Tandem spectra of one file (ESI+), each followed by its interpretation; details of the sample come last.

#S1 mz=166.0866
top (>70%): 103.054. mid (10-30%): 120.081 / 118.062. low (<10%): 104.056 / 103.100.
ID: Tentatively Phenylalanine, NC(Cc1ccccc1)C(=O)O (C9H11NO2, [M+H]+). Estimated probability 0.65. Retention 45 s.
Ranked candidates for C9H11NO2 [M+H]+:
Phenylalanine, NC(Cc1ccccc1)C(=O)O (0.65)
not listed (0.35)

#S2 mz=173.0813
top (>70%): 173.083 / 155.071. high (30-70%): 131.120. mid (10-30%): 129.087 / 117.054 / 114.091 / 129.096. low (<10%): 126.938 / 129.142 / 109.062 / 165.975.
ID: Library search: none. No formula scored well. Precursor loses H2O to 155.071. Small ions: 117.054 C5H9O3+. Retention 77 s.

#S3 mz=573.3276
top (>70%): 573.328. mid (10-30%): 387.225 / 187.108 / 373.212 / 169.096. low (<10%): 283.128 / 152.071 / 350.132 / 374.209 / 555.349 / 388.224 / 287.124 / 151.087 / 105.099.
ID: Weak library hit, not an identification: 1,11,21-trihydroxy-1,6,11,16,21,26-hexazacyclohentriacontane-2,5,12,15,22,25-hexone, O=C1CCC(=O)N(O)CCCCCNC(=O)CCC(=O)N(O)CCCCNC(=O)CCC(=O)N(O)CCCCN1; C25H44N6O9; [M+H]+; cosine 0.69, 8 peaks. No formula scored well. Small ions: 152.071 C8H10NO2+. Retention 106 s.

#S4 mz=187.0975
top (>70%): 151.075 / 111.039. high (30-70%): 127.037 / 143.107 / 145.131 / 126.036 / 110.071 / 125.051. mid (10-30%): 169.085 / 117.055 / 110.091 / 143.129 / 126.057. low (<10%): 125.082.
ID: Ion formula probably C9H15O4+. Much of the strong signal is not assigned to this ion. Retention 115 s.

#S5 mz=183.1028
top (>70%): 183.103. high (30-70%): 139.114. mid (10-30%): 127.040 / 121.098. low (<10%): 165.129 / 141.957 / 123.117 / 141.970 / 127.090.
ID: Likely formula C10H14O3 ([M+H]+, ion C10H15O3+). Retention 126 s.

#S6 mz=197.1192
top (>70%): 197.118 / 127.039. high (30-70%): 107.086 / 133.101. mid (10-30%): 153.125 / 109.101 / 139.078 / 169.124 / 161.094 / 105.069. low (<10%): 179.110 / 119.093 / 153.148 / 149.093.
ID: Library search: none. Ranked ion formulas (unconfirmed): C11H17O3+ (score 0.70, explains 46%). The first would be C11H16O3 as [M+H]+. Assuming C11H17O3+: peaks explained: 133.101 C10H13+, 127.039 C6H7O3+, 107.086 C8H11+. Precursor loses CO to 169.124. Retention 148 s.

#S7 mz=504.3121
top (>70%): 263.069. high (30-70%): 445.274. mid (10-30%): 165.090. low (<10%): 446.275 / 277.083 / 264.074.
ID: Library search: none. Ranked ion formulas (unconfirmed): C25H47NO7P+ (score 0.12, explains 89%). Retention 327 s.

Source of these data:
Species: Salinispora oceanensis
Instrument: 6520 Quadrupole Time-of-Flight LC/MS
Medium: A1 medium
Setting: isolation site: Madeira Islands
Time: day 7
Extract: ethyl acetate
Strain: CNY_673
Study: Salinispora chemotyping project
